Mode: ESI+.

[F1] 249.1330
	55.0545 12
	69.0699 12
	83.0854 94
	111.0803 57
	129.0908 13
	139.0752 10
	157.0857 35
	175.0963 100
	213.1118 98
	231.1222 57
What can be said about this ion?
Tentatively the lipid MG 8:1;O2 (C11H20O6, [M+H]+). Confidence 0.57. Retention 2.9 min.
Peak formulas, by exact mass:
- 231.1222 = C11H19O5+
- 213.1118 = C11H17O4+
- 175.0963 = C8H15O4+
- 157.0857 = C8H13O3+
- 139.0752 = C8H11O2+
- 129.0908 = C7H13O2+
- 111.0803 = C7H11O+
- 83.0854 = C6H11+
- 69.0699 = C5H9+
- 55.0545 = C4H7+

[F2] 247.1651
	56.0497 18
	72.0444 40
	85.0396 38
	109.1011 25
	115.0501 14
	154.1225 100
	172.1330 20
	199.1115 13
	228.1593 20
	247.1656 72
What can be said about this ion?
Formula candidates: C11H23N2O4+ (score 0.43, explains 82%). Losses from the precursor: C2H5NO2 to 172.1330. By mass alone: 172.1330 C9H18NO2+, 154.1225 C9H16NO+, 115.0501 C4H7N2O2+, 109.1011 C8H13+, 85.0396 C3H5N2O+, 72.0444 C3H6NO+, 56.0497 C3H6N+. Retention 2.8 min.

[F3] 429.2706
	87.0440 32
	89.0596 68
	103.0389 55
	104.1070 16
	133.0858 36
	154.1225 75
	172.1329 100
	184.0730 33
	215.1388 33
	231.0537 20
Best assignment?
Formula candidates: C20H37N4O6+ (score 0.16, explains 92%). By mass alone: 172.1329 C9H18NO2+, 154.1225 C9H16NO+, 133.0858 C6H13O3+, 104.1070 C5H14NO+, 103.0389 C4H7O3+, 89.0596 C4H9O2+, 87.0440 C4H7O2+. Retention 2.8 min.

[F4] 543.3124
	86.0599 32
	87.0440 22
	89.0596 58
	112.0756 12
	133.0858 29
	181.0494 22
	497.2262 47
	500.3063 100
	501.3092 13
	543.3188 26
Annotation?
Losses from the precursor: HNCO to 500.3063. By mass alone: 133.0858 C6H13O3+, 112.0756 C6H10NO+, 89.0596 C4H9O2+, 87.0440 C4H7O2+, 86.0599 C4H8NO+. Retention 3.0 min.

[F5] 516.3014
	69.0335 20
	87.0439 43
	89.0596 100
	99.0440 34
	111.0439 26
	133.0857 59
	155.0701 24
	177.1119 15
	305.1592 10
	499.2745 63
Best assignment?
Ion formula probably C22H46NO12+. Confidence 0.69. Retention 3.0 min.
Peak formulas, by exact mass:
- 499.2745 = C22H43O12+
- 177.1119 = C8H17O4+
- 155.0701 = C8H11O3+
- 133.0857 = C6H13O3+
- 111.0439 = C6H7O2+
- 99.0440 = C5H7O2+
- 89.0596 = C4H9O2+
- 87.0439 = C4H7O2+
- 69.0335 = C4H5O+
Candidates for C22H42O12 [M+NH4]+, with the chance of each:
- OCCOCCOCCOCCOC1COC2C(OCCOCCOCCOCCO)COC12: 0.28
- O=C(CCCCC(=O)OCCOCCOCCOCCO)OCCOCCOCCOCCO: 0.06
- OCCOCCOCCOCCOCCOC1COC2C(OCCOCCOCCO)COC12 (in silico): 0.03
- something else: 0.63

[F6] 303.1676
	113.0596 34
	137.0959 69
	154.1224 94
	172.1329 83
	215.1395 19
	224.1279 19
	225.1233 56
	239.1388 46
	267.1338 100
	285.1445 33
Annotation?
By mass alone: 172.1329 C9H18NO2+, 154.1224 C9H16NO+, 137.0959 C9H13O+, 113.0596 C6H9O2+. Retention 3.1 min.

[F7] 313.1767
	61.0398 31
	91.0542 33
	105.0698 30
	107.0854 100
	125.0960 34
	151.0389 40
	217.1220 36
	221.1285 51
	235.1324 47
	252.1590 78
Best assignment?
By mass alone: 125.0960 C8H13O+, 107.0854 C8H11+, 105.0698 C8H9+, 91.0542 C7H7+. Retention 2.9 min.

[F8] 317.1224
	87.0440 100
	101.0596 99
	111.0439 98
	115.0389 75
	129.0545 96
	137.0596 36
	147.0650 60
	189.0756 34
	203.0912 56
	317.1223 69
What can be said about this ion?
Losses from the precursor: C6H12O6 to 137.0596. By mass alone: 147.0650 C6H11O4+, 137.0596 C8H9O2+, 129.0545 C6H9O3+, 115.0389 C5H7O3+, 111.0439 C6H7O2+, 101.0596 C5H9O2+, 87.0440 C4H7O2+. Retention 3.0 min.

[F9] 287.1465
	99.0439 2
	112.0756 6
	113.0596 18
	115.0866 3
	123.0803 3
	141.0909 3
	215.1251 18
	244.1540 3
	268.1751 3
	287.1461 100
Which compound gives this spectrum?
Ion formula probably C12H24NaO6+. Another ion of the same compound would help confirm this. Confidence 0.68. Retention 3.2 min.
Peak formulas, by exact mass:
- 287.1461 = C12H24NaO6+ (precursor)
- 215.1251 = C9H20NaO4+
- 141.0909 = C8H13O2+
- 123.0803 = C8H11O+
- 113.0596 = C6H9O2+
- 99.0439 = C5H7O2+

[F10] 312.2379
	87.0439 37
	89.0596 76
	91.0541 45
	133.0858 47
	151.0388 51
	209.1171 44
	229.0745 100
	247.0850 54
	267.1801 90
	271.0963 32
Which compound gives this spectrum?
Likely formula C14H30O6 ([M+NH4]+, ion C14H34NO6+). A better scan would help confirm this. Confidence 0.76. Retention 2.8 min.
Peak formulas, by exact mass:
- 267.1801 = C12H27O6+
- 133.0858 = C6H13O3+
- 91.0541 = C7H7+
- 89.0596 = C4H9O2+
- 87.0439 = C4H7O2+

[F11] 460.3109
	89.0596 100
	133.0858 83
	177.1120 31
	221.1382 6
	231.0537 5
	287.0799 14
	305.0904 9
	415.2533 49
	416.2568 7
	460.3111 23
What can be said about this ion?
[M+NH4]+ of C20H42O10; best candidate, uncertain: PEG-10EO, CCOCCOCCOCCOCCOCCOCCOCCOCCOCCO. Confidence 0.54. Retention 2.9 min.
Peak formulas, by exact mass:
- 460.3111 = C20H46NO10+ (precursor)
- 415.2533 = C18H39O10+
- 221.1382 = C10H21O5+
- 177.1120 = C8H17O4+
- 133.0858 = C6H13O3+
- 89.0596 = C4H9O2+
Candidates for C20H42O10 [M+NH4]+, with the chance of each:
- PEG-10EO, CCOCCOCCOCCOCCOCCOCCOCCOCCOCCO: 0.54
- something else: 0.46

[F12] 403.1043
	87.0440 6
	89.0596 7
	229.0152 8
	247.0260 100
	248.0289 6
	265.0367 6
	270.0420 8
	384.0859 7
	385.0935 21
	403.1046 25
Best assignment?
Reads as iron adduct ion (FeC16H27O8+). Confidence 0.64. Retention 2.9 min.

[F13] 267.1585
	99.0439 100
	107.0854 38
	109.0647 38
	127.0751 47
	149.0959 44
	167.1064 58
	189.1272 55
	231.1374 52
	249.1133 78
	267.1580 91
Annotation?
Ion formula probably C15H23O4+. A better scan would help confirm this. Confidence 0.86. Retention 3.1 min.
Peak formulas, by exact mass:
- 267.1580 = C15H23O4+ (precursor)
- 231.1374 = C15H19O2+
- 189.1272 = C13H17O+
- 167.1064 = C10H15O2+
- 149.0959 = C10H13O+
- 127.0751 = C7H11O2+
- 109.0647 = C7H9O+
- 107.0854 = C8H11+
- 99.0439 = C5H7O2+

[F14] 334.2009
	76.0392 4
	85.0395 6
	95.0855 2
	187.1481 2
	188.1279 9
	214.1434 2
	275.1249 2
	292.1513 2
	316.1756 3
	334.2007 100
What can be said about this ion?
By mass alone: 95.0855 C7H11+, 85.0395 C3H5N2O+, 76.0392 C2H6NO2+. Retention 3.1 min.

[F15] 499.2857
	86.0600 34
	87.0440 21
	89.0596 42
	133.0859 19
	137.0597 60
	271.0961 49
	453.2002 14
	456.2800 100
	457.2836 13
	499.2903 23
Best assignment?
Losses from the precursor: HNCO to 456.2800. By mass alone: 137.0597 C8H9O2+, 133.0859 C6H13O3+, 89.0596 C4H9O2+, 87.0440 C4H7O2+, 86.0600 C4H8NO+. Retention 2.9 min.

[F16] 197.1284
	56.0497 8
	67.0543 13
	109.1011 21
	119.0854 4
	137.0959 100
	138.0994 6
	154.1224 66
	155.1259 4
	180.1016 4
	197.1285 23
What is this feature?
Likely formula C10H16N2O2 ([M+H]+, ion C10H17N2O2+). Confidence 0.84. Retention 2.8 min.
Peak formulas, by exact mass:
- 197.1285 = C10H17N2O2+ (precursor)
- 180.1016 = C10H14NO2+
- 154.1224 = C9H16NO+
- 137.0959 = C9H13O+
- 109.1011 = C8H13+
- 67.0543 = C5H7+
- 56.0497 = C3H6N+

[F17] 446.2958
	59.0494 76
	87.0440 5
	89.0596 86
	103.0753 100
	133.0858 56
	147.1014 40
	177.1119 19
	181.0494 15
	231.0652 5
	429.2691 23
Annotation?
[M+NH4]+ of C19H40O10, probably nonaethylene glycol monomethyl ether, COCCOCCOCCOCCOCCOCCOCCOCCOCCO. Confidence 0.74. Retention 3.2 min.
Peak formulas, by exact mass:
- 429.2691 = C19H41O10+
- 181.0494 = C9H9O4+
- 177.1119 = C8H17O4+
- 147.1014 = C7H15O3+
- 133.0858 = C6H13O3+
- 103.0753 = C5H11O2+
- 89.0596 = C4H9O2+
- 87.0440 = C4H7O2+
- 59.0494 = C3H7O+
Candidates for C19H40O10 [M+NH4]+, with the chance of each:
- nonaethylene glycol monomethyl ether, COCCOCCOCCOCCOCCOCCOCCOCCOCCO: 0.74
- something else: 0.26

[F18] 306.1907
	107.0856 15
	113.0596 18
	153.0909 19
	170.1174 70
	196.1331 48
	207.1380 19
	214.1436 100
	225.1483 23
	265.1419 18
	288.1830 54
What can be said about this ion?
Likely formula C14H27NO6 ([M+H]+, ion C14H28NO6+). Confidence 0.86. Retention 2.8 min.
Peak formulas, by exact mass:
- 225.1483 = C13H21O3+
- 214.1436 = C11H20NO3+
- 207.1380 = C13H19O2+
- 196.1331 = C11H18NO2+
- 170.1174 = C9H16NO2+
- 153.0909 = C9H13O2+
- 113.0596 = C6H9O2+
- 107.0856 = C8H11+
Candidates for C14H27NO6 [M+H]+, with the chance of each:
- O=C(CCCCCCCC(=O)OCC(O)CO)NCCO (in silico): 0.19
- something else: 0.81

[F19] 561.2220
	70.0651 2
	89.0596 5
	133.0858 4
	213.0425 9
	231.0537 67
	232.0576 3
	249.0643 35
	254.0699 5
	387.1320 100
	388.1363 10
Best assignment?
Formula candidates: C23H37N4O10S+ (score 0.10, explains 98%). Retention 2.9 min.

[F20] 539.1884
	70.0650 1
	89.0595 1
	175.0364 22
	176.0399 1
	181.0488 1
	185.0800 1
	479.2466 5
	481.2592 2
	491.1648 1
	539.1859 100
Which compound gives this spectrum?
Ion formula probably C27H32NaO10+. Confidence 0.76. Retention 3.0 min.
Peak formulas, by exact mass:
- 539.1859 = C27H32NaO10+ (precursor)
- 185.0800 = C9H13O4+
- 175.0364 = C8H8NaO3+
- 89.0595 = C4H9O2+
Candidates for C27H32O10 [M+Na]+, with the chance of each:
- COc1cc(C(O)C(CO)Oc2ccc(C(O)C(CO)c3ccc(O)c(OC)c3)cc2OC)ccc1O: 0.24
- something else: 0.76

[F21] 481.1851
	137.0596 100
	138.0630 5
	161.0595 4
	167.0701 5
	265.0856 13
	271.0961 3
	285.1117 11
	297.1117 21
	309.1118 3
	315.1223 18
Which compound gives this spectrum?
Ion formula probably C27H29O8+. Confidence 0.86. Retention 2.9 min.
Peak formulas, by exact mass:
- 315.1223 = C18H19O5+
- 297.1117 = C18H17O4+
- 285.1117 = C17H17O4+
- 265.0856 = C17H13O3+
- 167.0701 = C9H11O3+
- 137.0596 = C8H9O2+

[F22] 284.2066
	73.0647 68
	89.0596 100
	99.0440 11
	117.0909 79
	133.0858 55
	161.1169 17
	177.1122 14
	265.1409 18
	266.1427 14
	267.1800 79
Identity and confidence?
[M+NH4]+ of C12H26O6; best candidate, uncertain: 3,6,9,12,15-Pentaoxaheptadecan-1-ol, CCOCCOCCOCCOCCOCCO. Confidence 0.58. Retention 2.8 min.
Peak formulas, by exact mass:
- 267.1800 = C12H27O6+
- 133.0858 = C6H13O3+
- 117.0909 = C6H13O2+
- 99.0440 = C5H7O2+
- 89.0596 = C4H9O2+
- 73.0647 = C4H9O+
Candidates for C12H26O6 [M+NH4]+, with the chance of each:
- 3,6,9,12,15-Pentaoxaheptadecan-1-ol, CCOCCOCCOCCOCCOCCO: 0.58
- something else: 0.42

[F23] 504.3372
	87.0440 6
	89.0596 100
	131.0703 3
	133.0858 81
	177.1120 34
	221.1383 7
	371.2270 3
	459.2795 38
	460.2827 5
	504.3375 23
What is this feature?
[M+NH4]+ of C22H46O11; best candidate, uncertain: CCOCCOCCOCCOCCOCCOCCOCCOCCOCCOCCO. Class: Organooxygen compounds. Confidence 0.64. Retention 3.0 min.
Peak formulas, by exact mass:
- 504.3375 = C22H50NO11+ (precursor)
- 459.2795 = C20H43O11+
- 221.1383 = C10H21O5+
- 177.1120 = C8H17O4+
- 133.0858 = C6H13O3+
- 89.0596 = C4H9O2+
- 87.0440 = C4H7O2+
Candidates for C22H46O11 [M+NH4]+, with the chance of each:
- CCOCCOCCOCCOCCOCCOCCOCCOCCOCCOCCO: 0.64
- OCCOCCOCCOCCOCCCCOCCOCCOCCOCCOCCO: 0.03
- something else: 0.33

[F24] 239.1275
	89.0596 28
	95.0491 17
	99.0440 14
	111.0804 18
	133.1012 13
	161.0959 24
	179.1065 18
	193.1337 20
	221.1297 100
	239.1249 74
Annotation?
Losses from the precursor: C2H4O2 to 179.1065. By mass alone: 133.1012 C10H13+, 111.0804 C7H11O+, 99.0440 C5H7O2+, 95.0491 C6H7O+, 89.0596 C4H9O2+. Retention 2.8 min.

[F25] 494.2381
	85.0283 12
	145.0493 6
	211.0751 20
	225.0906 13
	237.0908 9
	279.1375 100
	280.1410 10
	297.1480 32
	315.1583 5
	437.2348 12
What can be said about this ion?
Likely formula C25H32O9 ([M+NH4]+, ion C25H36NO9+). Some main peaks are unassigned, so the spectrum may be mixed. Retention 3.1 min.

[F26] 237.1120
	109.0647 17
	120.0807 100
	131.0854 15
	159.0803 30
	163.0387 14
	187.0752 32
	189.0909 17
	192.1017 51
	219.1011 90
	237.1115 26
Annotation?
Losses from the precursor: H2O to 219.1011. By mass alone: 131.0854 C10H11+, 120.0807 C8H10N+, 109.0647 C7H9O+. Retention 3.0 min.

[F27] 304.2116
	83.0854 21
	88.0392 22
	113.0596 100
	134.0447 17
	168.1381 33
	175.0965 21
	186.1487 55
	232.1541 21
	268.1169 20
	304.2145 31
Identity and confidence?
Likely formula C15H30NO5 ([M]+, ion C15H30NO5+). A better scan would help confirm this. Confidence 0.72. Retention 2.9 min.
Peak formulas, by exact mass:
- 304.2145 = C15H30NO5+ (precursor)
- 232.1541 = C11H22NO4+
- 186.1487 = C10H20NO2+
- 175.0965 = C8H15O4+
- 168.1381 = C10H18NO+
- 134.0447 = C4H8NO4+
- 113.0596 = C6H9O2+
- 88.0392 = C3H6NO2+
- 83.0854 = C6H11+
Candidates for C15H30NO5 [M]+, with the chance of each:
- C[N+](C)(CCO)CCOC(=O)CCCCCCCC(=O)O (in silico): 0.13
- something else: 0.87

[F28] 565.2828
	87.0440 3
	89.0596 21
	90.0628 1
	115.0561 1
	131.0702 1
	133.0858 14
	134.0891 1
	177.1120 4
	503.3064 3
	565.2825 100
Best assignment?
Likely formula C24H46O13 ([M+Na]+, ion C24H46NaO13+). Another ion of the same compound would help confirm this. Confidence 0.86. Retention 3.1 min.
Peak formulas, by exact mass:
- 565.2825 = C24H46NaO13+ (precursor)
- 177.1120 = C8H17O4+
- 133.0858 = C6H13O3+
- 131.0702 = C6H11O3+
- 89.0596 = C4H9O2+
- 87.0440 = C4H7O2+

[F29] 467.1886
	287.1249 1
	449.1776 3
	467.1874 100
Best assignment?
Likely formula C21H32O10 ([M+Na]+, ion C21H32NaO10+). Confidence 0.85. Retention 2.8 min.
Peak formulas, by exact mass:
- 467.1874 = C21H32NaO10+ (precursor)
- 449.1776 = C21H30NaO9+
- 287.1249 = C15H20NaO4+

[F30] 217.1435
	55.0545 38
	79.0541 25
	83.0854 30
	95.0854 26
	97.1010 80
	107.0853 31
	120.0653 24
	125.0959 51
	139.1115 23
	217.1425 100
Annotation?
Tentatively the lipid MG 8:0;O (C11H22O5, [M+H-H2O]+). Confidence 0.75. Retention 3.0 min.
Peak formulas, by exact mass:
- 217.1425 = C11H21O4+ (precursor)
- 139.1115 = C9H15O+
- 125.0959 = C8H13O+
- 107.0853 = C8H11+
- 97.1010 = C7H13+
- 95.0854 = C7H11+
- 83.0854 = C6H11+
- 79.0541 = C6H7+
- 55.0545 = C4H7+

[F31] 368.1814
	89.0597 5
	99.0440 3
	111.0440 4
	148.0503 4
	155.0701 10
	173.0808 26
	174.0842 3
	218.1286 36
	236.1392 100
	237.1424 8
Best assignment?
Likely formula C17H25N3O6 ([M+H]+, ion C17H26N3O6+). Confidence 0.88. Retention 3.2 min.
Peak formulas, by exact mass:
- 236.1392 = C12H18N3O2+
- 218.1286 = C12H16N3O+
- 173.0808 = C8H13O4+
- 155.0701 = C8H11O3+
- 89.0597 = C4H9O2+
Candidates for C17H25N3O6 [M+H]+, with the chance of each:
- CCCCCC(O)c1cnc2ccn(C3OC(CO)C(O)C3O)c(=O)n12 (in silico): 0.15
- something else: 0.85

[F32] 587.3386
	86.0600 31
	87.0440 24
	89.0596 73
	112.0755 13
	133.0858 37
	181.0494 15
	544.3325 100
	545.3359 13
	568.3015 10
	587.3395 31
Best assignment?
Losses from the precursor: HNCO to 544.3325. By mass alone: 133.0858 C6H13O3+, 112.0755 C6H10NO+, 89.0596 C4H9O2+, 87.0440 C4H7O2+, 86.0600 C4H8NO+. Retention 3.1 min.

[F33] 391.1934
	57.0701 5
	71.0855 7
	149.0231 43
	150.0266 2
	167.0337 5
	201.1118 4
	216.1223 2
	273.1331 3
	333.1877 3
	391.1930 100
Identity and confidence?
By mass alone: 71.0855 C5H11+, 57.0701 C4H9+. Retention 3.1 min.

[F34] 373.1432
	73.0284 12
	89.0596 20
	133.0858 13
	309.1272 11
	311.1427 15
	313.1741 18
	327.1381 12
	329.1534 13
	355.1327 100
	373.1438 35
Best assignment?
Formula candidates: C16H25N2O6S+ (score 0.15, explains 86%). Losses from the precursor: H2O to 355.1327, CO2 to 329.1534, CH2O2 to 327.1381, CH2O2 + H2O to 309.1272. By mass alone: 133.0858 C6H13O3+, 89.0596 C4H9O2+, 73.0284 C3H5O2+. Retention 2.9 min.

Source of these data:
Source given for the study: built environment
Mass spectrometer: Q Exactive
Sample metadata: extract: 50% ethanol; surface location: stair_handrail; material: metal surface swab; setting: teaching building; method: C18 positive ESI Q Exactive Plus
Data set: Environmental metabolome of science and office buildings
